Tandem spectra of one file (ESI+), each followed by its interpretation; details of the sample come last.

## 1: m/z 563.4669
293.174 [100] C17H25O4+
237.111 [73] C13H17O4+
507.403 [50] C31H55O5+ (C4H8 lost)
209.117 [16] C12H17O3+
508.406 [14]
294.177 [12]
238.115 [7]
273.818 [4]
206.043 [3]
181.049 [3]
Result: Ion formula probably C35H63O5+. RT 1873 s.

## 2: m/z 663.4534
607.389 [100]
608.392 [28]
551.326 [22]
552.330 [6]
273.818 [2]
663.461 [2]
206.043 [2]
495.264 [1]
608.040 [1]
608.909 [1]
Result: The ion is C42H64O4P+. RT 1864 s.

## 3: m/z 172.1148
116.053 [100] C5H10NS+ (C4H8 lost)
57.070 [62] C4H9+ (C5H9NS lost)
59.990 [40] CH2NS+ (C8H16 lost)
89.875 [3]
161.972 [2]
83.049 [2]
93.919 [2]
159.805 [2]
102.872 [1]
160.823 [1]
Result: Ion C9H18NS+, likely [M+H]+ of C9H17NS; structure open. RT 1716 s.
Candidates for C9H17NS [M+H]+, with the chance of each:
- CC1=NC(CC(C)C)SC1C: 13%
- not listed: 87%

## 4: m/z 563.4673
293.174 [100]
237.111 [78] C13H17O4+
507.403 [63] C31H55O5+ (C4H8 lost)
209.117 [19] C12H17O3+
273.819 [4]
206.041 [4]
181.049 [3]
219.101 [2]
265.179 [2]
478.396 [2]
Result: Ion formula probably C35H63O5+. RT 1937 s.

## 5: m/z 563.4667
293.174 [100] C17H25O4+
237.111 [76] C13H17O4+
507.403 [59] C31H55O5+ (C4H8 lost)
209.117 [19] C12H17O3+
273.818 [5]
206.039 [5]
181.049 [3]
191.106 [2]
265.179 [2]
219.101 [2]
Result: Ion formula probably C35H63O5+. RT 1877 s.

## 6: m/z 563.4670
293.174 [100]
237.111 [78] C13H17O4+
507.403 [52] C31H55O5+ (C4H8 lost)
209.117 [18] C12H17O3+
508.406 [13]
294.177 [12]
238.115 [8]
206.037 [3]
181.049 [3]
265.179 [3]
Result: Ion formula probably C35H63O5+. RT 1899 s.

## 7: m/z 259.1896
259.190 [100] C14H27O4+ precursor
203.127 [39] C10H19O4+ (C4H8 lost)
206.035 [13]
185.117 [8] C10H17O3+ (C4H10O lost)
202.218 [4]
89.875 [3]
205.949 [3]
199.966 [3]
253.081 [2]
206.121 [2]
Result: Ion C14H27O4+, likely [M+H]+ of C14H26O4; structure open. This scan alone may not settle the call. RT 1817 s.
Candidates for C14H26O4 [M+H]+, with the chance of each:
- dibutyladipate, CCCCOC(=O)CCCCC(=O)OCCCC: 7%
- Diisobutyl adipate, CC(C)COC(=O)CCCCC(=O)OCC(C)C: 3%
- 10-butoxy-10-oxodecanoic acid, CCCCOC(=O)CCCCCCCCC(=O)O (in silico): 3%
- not listed: 87%

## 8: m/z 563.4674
293.174 [100]
237.111 [77] C13H17O4+
507.403 [59] C31H55O5+ (C4H8 lost)
209.117 [19] C12H17O3+
273.818 [6]
206.041 [5]
181.049 [4]
391.284 [2]
219.101 [2]
265.179 [2]
Result: Ion formula probably C35H63O5+. RT 1831 s.

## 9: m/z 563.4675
293.174 [100] C17H25O4+
237.112 [77] C13H17O4+
507.404 [59] C31H55O5+ (C4H8 lost)
209.117 [20] C12H17O3+
273.819 [16]
391.284 [14] C24H39O4+ (C11H24O lost)
206.033 [13]
391.209 [4]
202.221 [3]
181.050 [3]
Result: Ion formula probably C35H63O5+. RT 1701 s.

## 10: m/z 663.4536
607.389 [100] C38H56O4P+ (C4H8 lost)
608.392 [30]
551.327 [22]
552.330 [7]
663.462 [3]
273.818 [2]
206.030 [2]
608.038 [1]
495.266 [1]
Result: [M+H]+ of C42H63O4P; probably Tris(2,4-di-tert-butylphenyl)phosphate, CC(C)(C)c1ccc(OP(=O)(Oc2ccc(C(C)(C)C)cc2C(C)(C)C)Oc2ccc(C(C)(C)C)cc2C(C)(C)C)c(C(C)(C)C)c1 or a near isomer. Likely class: Organic phosphoric acids and derivatives. RT 1775 s.
Candidates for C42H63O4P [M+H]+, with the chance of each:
- Tris(2,4-di-tert-butylphenyl)phosphate, CC(C)(C)c1ccc(OP(=O)(Oc2ccc(C(C)(C)C)cc2C(C)(C)C)Oc2ccc(C(C)(C)C)cc2C(C)(C)C)c(C(C)(C)C)c1: 43%
- not listed: 57%

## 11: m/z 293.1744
237.112 [100] C13H17O4+ (C4H8 lost)
273.819 [21]
206.032 [16]
195.138 [7] C12H19O2+ (C5H6O2 lost)
265.180 [7] C16H25O3+ (CO lost)
202.220 [5]
195.088 [4]
209.117 [4] C12H17O3+ (C5H8O lost)
199.974 [4]
253.093 [4]
Result: Ion formula probably C17H25O4+. RT 1703 s.

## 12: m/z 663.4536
607.389 [100] C38H56O4P+ (C4H8 lost)
608.392 [30]
551.327 [22] C34H48O4P+ (C8H16 lost)
552.330 [7]
273.818 [2]
206.042 [2]
495.264 [1]
608.043 [1]
Result: [M+H]+ of C42H63O4P; probably Tris(2,4-di-tert-butylphenyl)phosphate, CC(C)(C)c1ccc(OP(=O)(Oc2ccc(C(C)(C)C)cc2C(C)(C)C)Oc2ccc(C(C)(C)C)cc2C(C)(C)C)c(C(C)(C)C)c1 or a near isomer. Likely class: Organic phosphoric acids and derivatives. RT 1897 s.
Candidates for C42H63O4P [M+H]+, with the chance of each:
- Tris(2,4-di-tert-butylphenyl)phosphate, CC(C)(C)c1ccc(OP(=O)(Oc2ccc(C(C)(C)C)cc2C(C)(C)C)Oc2ccc(C(C)(C)C)cc2C(C)(C)C)c(C(C)(C)C)c1: 43%
- not listed: 57%

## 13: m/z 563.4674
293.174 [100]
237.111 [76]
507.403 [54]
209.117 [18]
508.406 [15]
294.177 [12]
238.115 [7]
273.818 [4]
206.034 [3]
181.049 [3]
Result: Ion formula probably C35H63O5+. RT 1902 s.

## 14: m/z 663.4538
607.389 [100] C38H56O4P+ (C4H8 lost)
608.392 [30]
551.327 [22]
552.330 [7]
663.463 [3]
273.818 [2]
206.030 [2]
495.265 [1]
608.042 [1]
391.283 [1]
Result: [M+H]+ of C42H63O4P; probably Tris(2,4-di-tert-butylphenyl)phosphate, CC(C)(C)c1ccc(OP(=O)(Oc2ccc(C(C)(C)C)cc2C(C)(C)C)Oc2ccc(C(C)(C)C)cc2C(C)(C)C)c(C(C)(C)C)c1 or a near isomer. Likely class: Organic phosphoric acids and derivatives. RT 1766 s.
Candidates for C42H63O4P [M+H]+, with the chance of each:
- Tris(2,4-di-tert-butylphenyl)phosphate, CC(C)(C)c1ccc(OP(=O)(Oc2ccc(C(C)(C)C)cc2C(C)(C)C)Oc2ccc(C(C)(C)C)cc2C(C)(C)C)c(C(C)(C)C)c1: 43%
- not listed: 57%

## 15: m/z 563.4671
293.174 [100] C17H25O4+
237.111 [74] C13H17O4+
507.403 [62] C31H55O5+ (C4H8 lost)
209.117 [18] C12H17O3+
273.818 [6]
206.042 [5]
181.049 [3]
219.101 [2]
265.179 [2]
191.106 [2]
Result: Ion formula probably C35H63O5+. RT 1953 s.

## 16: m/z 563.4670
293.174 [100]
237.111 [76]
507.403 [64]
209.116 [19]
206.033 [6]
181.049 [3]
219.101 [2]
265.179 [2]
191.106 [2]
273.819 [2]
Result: Ion formula probably C35H63O5+. RT 1821 s.

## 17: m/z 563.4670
293.174 [100] C17H25O4+
237.111 [74] C13H17O4+
507.403 [61] C31H55O5+ (C4H8 lost)
209.117 [19] C12H17O3+
273.818 [7]
206.035 [6]
181.049 [3]
391.284 [3]
265.179 [3]
191.106 [2]
Result: Ion formula probably C35H63O5+. RT 1813 s.

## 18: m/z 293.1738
237.111 [100] C13H17O4+ (C4H8 lost)
273.818 [13]
206.030 [10]
265.179 [6] C16H25O3+ (CO lost)
209.116 [5] C12H17O3+ (C5H8O lost)
83.049 [3]
202.219 [2]
89.875 [2]
284.079 [2]
206.117 [2]
Result: Ion formula probably C17H25O4+. This scan alone may not settle the call. RT 1762 s.

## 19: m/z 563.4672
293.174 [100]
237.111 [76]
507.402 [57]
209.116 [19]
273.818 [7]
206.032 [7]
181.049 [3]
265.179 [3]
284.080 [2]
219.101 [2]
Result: Ion formula probably C35H63O5+. RT 1797 s.

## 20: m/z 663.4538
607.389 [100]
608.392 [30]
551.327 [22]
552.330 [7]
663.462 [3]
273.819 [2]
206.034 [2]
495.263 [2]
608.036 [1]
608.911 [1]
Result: The ion is C42H64O4P+. RT 1770 s.

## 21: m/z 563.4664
293.174 [100] C17H25O4+
237.111 [76] C13H17O4+
507.403 [62] C31H55O5+ (C4H8 lost)
209.117 [18] C12H17O3+
273.819 [5]
206.043 [4]
265.179 [3]
181.049 [3]
478.398 [2]
219.101 [2]
Result: Ion formula probably C35H63O5+. RT 1932 s.

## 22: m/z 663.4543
607.390 [100] C38H56O4P+ (C4H8 lost)
608.393 [33]
551.327 [22] C34H48O4P+ (C8H16 lost)
552.331 [8]
273.818 [3]
206.039 [2]
663.464 [2]
495.267 [1]
608.042 [1]
608.486 [1]
Result: [M+H]+ of C42H63O4P; probably Tris(2,4-di-tert-butylphenyl)phosphate, CC(C)(C)c1ccc(OP(=O)(Oc2ccc(C(C)(C)C)cc2C(C)(C)C)Oc2ccc(C(C)(C)C)cc2C(C)(C)C)c(C(C)(C)C)c1 or a near isomer. Likely class: Organic phosphoric acids and derivatives. RT 1970 s.
Candidates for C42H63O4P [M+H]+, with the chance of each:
- Tris(2,4-di-tert-butylphenyl)phosphate, CC(C)(C)c1ccc(OP(=O)(Oc2ccc(C(C)(C)C)cc2C(C)(C)C)Oc2ccc(C(C)(C)C)cc2C(C)(C)C)c(C(C)(C)C)c1: 43%
- not listed: 57%

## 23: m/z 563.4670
293.175 [100] C17H25O4+
237.112 [74] C13H17O4+
507.405 [60] C31H55O5+ (C4H8 lost)
209.117 [17] C12H17O3+
273.819 [13]
206.027 [10]
195.138 [3]
181.050 [3]
205.940 [2]
195.088 [2]
Result: Ion formula probably C35H63O5+. RT 1752 s.

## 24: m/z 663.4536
607.389 [100] C38H56O4P+ (C4H8 lost)
608.392 [28]
551.326 [23]
552.330 [7]
206.039 [2]
663.462 [1]
608.038 [1]
495.264 [1]
606.741 [1]
Result: [M+H]+ of C42H63O4P; probably Tris(2,4-di-tert-butylphenyl)phosphate, CC(C)(C)c1ccc(OP(=O)(Oc2ccc(C(C)(C)C)cc2C(C)(C)C)Oc2ccc(C(C)(C)C)cc2C(C)(C)C)c(C(C)(C)C)c1 or a near isomer. Likely class: Organic phosphoric acids and derivatives. RT 1858 s.
Candidates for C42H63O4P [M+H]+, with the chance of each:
- Tris(2,4-di-tert-butylphenyl)phosphate, CC(C)(C)c1ccc(OP(=O)(Oc2ccc(C(C)(C)C)cc2C(C)(C)C)Oc2ccc(C(C)(C)C)cc2C(C)(C)C)c(C(C)(C)C)c1: 43%
- not listed: 57%

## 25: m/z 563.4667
293.174 [100] C17H25O4+
237.111 [79] C13H17O4+
507.403 [66] C31H55O5+ (C4H8 lost)
209.117 [21] C12H17O3+
273.819 [5]
206.039 [4]
181.049 [3]
265.180 [2]
191.106 [2]
219.101 [2]
Result: Ion formula probably C35H63O5+. RT 1843 s.

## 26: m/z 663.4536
607.389 [100] C38H56O4P+ (C4H8 lost)
608.392 [31]
551.327 [23]
552.330 [7]
663.462 [3] C42H64O4P+ precursor
273.818 [2]
206.032 [2]
495.265 [1]
391.283 [1]
608.472 [1]
Result: [M+H]+ of C42H63O4P; probably Tris(2,4-di-tert-butylphenyl)phosphate, CC(C)(C)c1ccc(OP(=O)(Oc2ccc(C(C)(C)C)cc2C(C)(C)C)Oc2ccc(C(C)(C)C)cc2C(C)(C)C)c(C(C)(C)C)c1 or a near isomer. Likely class: Organic phosphoric acids and derivatives. RT 1758 s.
Candidates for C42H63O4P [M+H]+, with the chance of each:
- Tris(2,4-di-tert-butylphenyl)phosphate, CC(C)(C)c1ccc(OP(=O)(Oc2ccc(C(C)(C)C)cc2C(C)(C)C)Oc2ccc(C(C)(C)C)cc2C(C)(C)C)c(C(C)(C)C)c1: 43%
- not listed: 57%

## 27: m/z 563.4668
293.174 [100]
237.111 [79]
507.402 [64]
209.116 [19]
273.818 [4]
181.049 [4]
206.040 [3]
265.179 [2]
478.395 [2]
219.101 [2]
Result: Ion formula probably C35H63O5+. RT 1927 s.

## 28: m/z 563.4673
293.174 [100] C17H25O4+
237.111 [76] C13H17O4+
507.403 [63] C31H55O5+ (C4H8 lost)
209.117 [19] C12H17O3+
206.036 [5]
181.049 [3]
265.179 [2]
272.286 [2]
219.102 [1]
273.818 [1]
Result: Ion formula probably C35H63O5+. RT 1838 s.

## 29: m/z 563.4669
293.174 [100]
237.111 [73] C13H17O4+
507.403 [61] C31H55O5+ (C4H8 lost)
209.117 [16] C12H17O3+
273.818 [10]
206.031 [9]
391.283 [5]
181.049 [4]
449.944 [2]
284.078 [2]
Result: Ion formula probably C35H63O5+. RT 1755 s.

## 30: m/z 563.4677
293.174 [100] C17H25O4+
237.111 [76] C13H17O4+
507.403 [63] C31H55O5+ (C4H8 lost)
209.117 [20] C12H17O3+
273.818 [5]
206.043 [4]
181.049 [3]
219.101 [2]
478.396 [2]
265.179 [2]
Result: Ion formula probably C35H63O5+. RT 1948 s.

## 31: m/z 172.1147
116.053 [100] C5H10NS+ (C4H8 lost)
57.070 [56] C4H9+ (C5H9NS lost)
59.990 [38] CH2NS+ (C8H16 lost)
89.874 [4]
94.934 [2]
83.049 [2]
54.945 [2]
101.986 [2]
150.176 [2]
72.088 [2]
Result: Ion C9H18NS+, likely [M+H]+ of C9H17NS; structure open. RT 1721 s.
Candidates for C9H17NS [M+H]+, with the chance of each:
- CC1=NC(CC(C)C)SC1C: 13%
- not listed: 87%

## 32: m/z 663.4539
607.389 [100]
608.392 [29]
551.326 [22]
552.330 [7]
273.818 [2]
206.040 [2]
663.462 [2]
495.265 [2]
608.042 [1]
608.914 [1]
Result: The ion is C42H64O4P+. RT 1904 s.

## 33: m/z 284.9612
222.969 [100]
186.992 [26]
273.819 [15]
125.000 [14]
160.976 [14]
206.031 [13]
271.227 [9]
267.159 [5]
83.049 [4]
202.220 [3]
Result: Tentatively Tris(2-chloroethyl) phosphate, O=P(OCCCl)(OCCCl)OCCCl or a related isomer (C6H12Cl3O4P, [M+H]+). RT 1697 s.
Candidates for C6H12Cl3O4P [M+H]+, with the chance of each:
- Tris(2-chloroethyl) phosphate, O=P(OCCCl)(OCCCl)OCCCl: 41%
- not listed: 59%

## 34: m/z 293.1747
237.112 [100] C13H17O4+ (C4H8 lost)
273.819 [13]
206.032 [11]
265.180 [7] C16H25O3+ (CO lost)
209.117 [4] C12H17O3+ (C5H8O lost)
89.876 [3]
205.947 [3]
284.080 [3]
202.222 [2]
83.049 [2]
Result: Ion C17H25O4+, likely [M+H]+ of C17H24O4; structure open. RT 1754 s.

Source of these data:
Listed for the study as a whole: microalgae, Cladophora, Ascophyllum nodosum, Saccorhiza polyschides
Acquired on: LTQ Orbitrap
Preparation in this study: Cultures with HP-20 resin, cells and resin extracted with ethyl acetate, dissolved in methanol at 1 mg/mL; ACE C18 column, water/acetonitrile with 0.1% formic acid gradient, LTQ Orbitrap, positive ESI, data-dependent MS/MS.
Study design: Comparative untargeted metabolomics of ethyl acetate extracts from seven seaweeds and many microalgal strains from a culture collection, to explore chemical diversity across algal groups. A second analysis compares strains within genera, including four Dunaliella tertiolecta strains from different environments.
Extract: ethyl acetate
Material: microalgal culture extract
Strain: CCAP 1388-6
Data set: Exploring the Chemical Space of Seaweeds and Microalgae Using Comparative Metabolomics
